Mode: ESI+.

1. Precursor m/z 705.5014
MAJOR (above 20% of base peak): 327.077 [C18H16O4P+]; 453.217 [C27H34O4P+]; 579.358 [C36H52O4P+]
MINOR (below 20%): 57.069 [C4H9+]; 71.085 [C5H11+]; 85.101 [C6H13+]; 620.429; 637.424; 705.496 [C45H70O4P+ precursor]
-> Ion formula probably C45H70O4P+. Retention 817 s.
Ranked candidates for C45H69O4P [M+H]+: 0.09 tris(2-nonylphenyl) phosphate, CCCCCCCCCc1ccccc1OP(=O)(Oc1ccccc1CCCCCCCCC)Oc1ccccc1CCCCCCCCC; 0.07 tris[2-(7-methyloctyl)phenyl] phosphate, CC(C)CCCCCCc1ccccc1OP(=O)(Oc1ccccc1CCCCCCC(C)C)Oc1ccccc1CCCCCCC(C)C; 0.07 tris(4-nonylphenyl) phosphate, CCCCCCCCCc1ccc(OP(=O)(Oc2ccc(CCCCCCCCC)cc2)Oc2ccc(CCCCCCCCC)cc2)cc1; 0.04 CCCCCCC(C)(C)c1ccc(OP(=O)(Oc2ccc(C(C)(C)CCCCCC)cc2)Oc2ccc(C(C)(C)CCCCCC)cc2)cc1 (in silico); 0.73 something else

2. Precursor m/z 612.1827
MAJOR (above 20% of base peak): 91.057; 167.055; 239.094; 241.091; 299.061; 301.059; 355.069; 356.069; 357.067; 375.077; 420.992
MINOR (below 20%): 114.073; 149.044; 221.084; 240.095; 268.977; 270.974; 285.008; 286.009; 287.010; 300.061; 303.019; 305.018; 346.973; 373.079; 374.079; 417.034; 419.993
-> By mass alone: 149.044 C5H9O5+. Retention 820 s.

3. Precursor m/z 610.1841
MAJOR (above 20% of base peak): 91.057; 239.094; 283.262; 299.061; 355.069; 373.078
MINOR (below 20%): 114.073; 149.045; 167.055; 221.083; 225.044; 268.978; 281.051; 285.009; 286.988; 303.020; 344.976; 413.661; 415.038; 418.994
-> Likely siloxane background ion. Retention 821 s.

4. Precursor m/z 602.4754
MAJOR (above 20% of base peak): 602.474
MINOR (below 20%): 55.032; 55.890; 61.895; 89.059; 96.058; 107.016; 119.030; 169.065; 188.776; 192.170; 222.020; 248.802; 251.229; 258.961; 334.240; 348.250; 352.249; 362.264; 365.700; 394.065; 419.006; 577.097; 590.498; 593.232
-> Ion formula probably C35H65NNaO5+. This scan alone may not settle the call. Retention 824 s.

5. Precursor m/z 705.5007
MAJOR (above 20% of base peak): 327.077 [C18H16O4P+]; 453.217 [C27H34O4P+]; 579.357 [C36H52O4P+]
MINOR (below 20%): 57.070 [C4H9+]; 71.085 [C5H11+]; 85.101 [C6H13+]; 251.045; 463.308; 620.416; 637.420; 705.495 [C45H70O4P+ precursor]
-> Ion formula probably C45H70O4P+. Likely class: Organic phosphoric acids and derivatives. Retention 831 s.
Ranked candidates for C45H69O4P [M+H]+: 0.09 tris(2-nonylphenyl) phosphate, CCCCCCCCCc1ccccc1OP(=O)(Oc1ccccc1CCCCCCCCC)Oc1ccccc1CCCCCCCCC; 0.07 tris[2-(7-methyloctyl)phenyl] phosphate, CC(C)CCCCCCc1ccccc1OP(=O)(Oc1ccccc1CCCCCCC(C)C)Oc1ccccc1CCCCCCC(C)C; 0.07 tris(4-nonylphenyl) phosphate, CCCCCCCCCc1ccc(OP(=O)(Oc2ccc(CCCCCCCCC)cc2)Oc2ccc(CCCCCCCCC)cc2)cc1; 0.04 CCCCCCC(C)(C)c1ccc(OP(=O)(Oc2ccc(C(C)(C)CCCCCC)cc2)Oc2ccc(C(C)(C)CCCCCC)cc2)cc1 (in silico); 0.73 something else

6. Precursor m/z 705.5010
MAJOR (above 20% of base peak): 327.077 [C18H16O4P+]; 453.217 [C27H34O4P+]; 579.357 [C36H52O4P+]; 705.497 [C45H70O4P+ precursor]
MINOR (below 20%): 57.070; 71.085 [C5H11+]; 85.101 [C6H13+]; 620.432; 637.424
-> Ion formula probably C45H70O4P+. Retention 833 s.
Ranked candidates for C45H69O4P [M+H]+: 0.09 tris(2-nonylphenyl) phosphate, CCCCCCCCCc1ccccc1OP(=O)(Oc1ccccc1CCCCCCCCC)Oc1ccccc1CCCCCCCCC; 0.07 tris[2-(7-methyloctyl)phenyl] phosphate, CC(C)CCCCCCc1ccccc1OP(=O)(Oc1ccccc1CCCCCCC(C)C)Oc1ccccc1CCCCCCC(C)C; 0.07 tris(4-nonylphenyl) phosphate, CCCCCCCCCc1ccc(OP(=O)(Oc2ccc(CCCCCCCCC)cc2)Oc2ccc(CCCCCCCCC)cc2)cc1; 0.04 CCCCCCC(C)(C)c1ccc(OP(=O)(Oc2ccc(C(C)(C)CCCCCC)cc2)Oc2ccc(C(C)(C)CCCCCC)cc2)cc1 (in silico); 0.73 something else

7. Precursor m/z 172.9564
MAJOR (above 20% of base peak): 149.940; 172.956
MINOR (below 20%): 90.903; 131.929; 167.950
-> Likely inorganic or metal-containing ion. Retention 837 s.

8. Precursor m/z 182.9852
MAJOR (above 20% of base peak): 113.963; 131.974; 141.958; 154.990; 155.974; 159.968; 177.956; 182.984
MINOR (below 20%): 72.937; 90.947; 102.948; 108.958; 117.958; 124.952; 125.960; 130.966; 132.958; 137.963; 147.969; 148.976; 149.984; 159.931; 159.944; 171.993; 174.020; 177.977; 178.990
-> Likely inorganic or metal-containing ion. Retention 838 s.

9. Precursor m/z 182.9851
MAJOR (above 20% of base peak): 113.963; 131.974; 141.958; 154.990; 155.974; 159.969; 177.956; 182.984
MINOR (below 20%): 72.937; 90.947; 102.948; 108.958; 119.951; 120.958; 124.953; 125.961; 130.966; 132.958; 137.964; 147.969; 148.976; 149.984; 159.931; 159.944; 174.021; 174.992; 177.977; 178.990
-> Likely inorganic or metal-containing ion. Retention 840 s.

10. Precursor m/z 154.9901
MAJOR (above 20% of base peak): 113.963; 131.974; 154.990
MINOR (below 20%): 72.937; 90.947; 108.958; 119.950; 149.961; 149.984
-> Likely inorganic or metal-containing ion. Retention 841 s.

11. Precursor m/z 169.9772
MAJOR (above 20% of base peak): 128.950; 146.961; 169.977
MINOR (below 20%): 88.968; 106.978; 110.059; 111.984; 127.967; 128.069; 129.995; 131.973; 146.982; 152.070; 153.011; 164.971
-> Likely inorganic or metal-containing ion. Retention 842 s.

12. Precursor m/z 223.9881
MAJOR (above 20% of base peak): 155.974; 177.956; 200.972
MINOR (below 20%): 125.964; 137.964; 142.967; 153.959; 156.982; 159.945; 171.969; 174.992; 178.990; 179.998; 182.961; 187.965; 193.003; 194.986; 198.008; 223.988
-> Likely inorganic or metal-containing ion. Retention 842 s.

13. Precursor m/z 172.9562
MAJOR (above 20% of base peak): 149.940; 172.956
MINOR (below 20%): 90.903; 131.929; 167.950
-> Likely inorganic or metal-containing ion. Retention 843 s.

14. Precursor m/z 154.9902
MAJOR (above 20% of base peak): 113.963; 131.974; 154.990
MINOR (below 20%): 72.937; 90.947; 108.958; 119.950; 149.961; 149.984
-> Likely inorganic or metal-containing ion. Retention 843 s.

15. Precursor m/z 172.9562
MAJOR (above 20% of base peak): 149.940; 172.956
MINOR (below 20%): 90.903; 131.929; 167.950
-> Likely inorganic or metal-containing ion. Retention 845 s.

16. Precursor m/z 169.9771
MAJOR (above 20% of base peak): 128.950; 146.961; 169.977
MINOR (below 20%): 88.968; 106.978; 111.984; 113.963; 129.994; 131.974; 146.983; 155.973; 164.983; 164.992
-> Likely inorganic or metal-containing ion. Retention 845 s.

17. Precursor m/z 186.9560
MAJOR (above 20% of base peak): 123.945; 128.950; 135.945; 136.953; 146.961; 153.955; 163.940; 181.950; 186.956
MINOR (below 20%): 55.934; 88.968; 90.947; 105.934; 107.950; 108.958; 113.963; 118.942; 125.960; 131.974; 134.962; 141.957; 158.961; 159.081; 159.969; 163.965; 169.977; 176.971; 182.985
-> Likely inorganic or metal-containing ion. Retention 846 s.

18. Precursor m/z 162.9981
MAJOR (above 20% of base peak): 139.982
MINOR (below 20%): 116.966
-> Likely inorganic or metal-containing ion. This scan alone may not settle the call. Retention 847 s.

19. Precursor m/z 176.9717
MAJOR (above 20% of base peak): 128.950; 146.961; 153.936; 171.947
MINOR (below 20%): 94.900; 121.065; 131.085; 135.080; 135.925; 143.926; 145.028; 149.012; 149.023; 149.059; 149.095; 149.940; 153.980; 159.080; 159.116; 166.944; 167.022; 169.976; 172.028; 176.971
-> Likely inorganic or metal-containing ion. Retention 847 s.

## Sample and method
Source given for the study: environmental samples
Instrument: LTQ Orbitrap Elite
Latitude and longitude as deposited: 32.58 N, 117.14 W
Extract: PPL solid-phase extraction
Site: Imperial Beach
Material: seawater or river water
Method: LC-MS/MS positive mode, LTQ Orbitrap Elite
Setting: pier ocean water
Dataset: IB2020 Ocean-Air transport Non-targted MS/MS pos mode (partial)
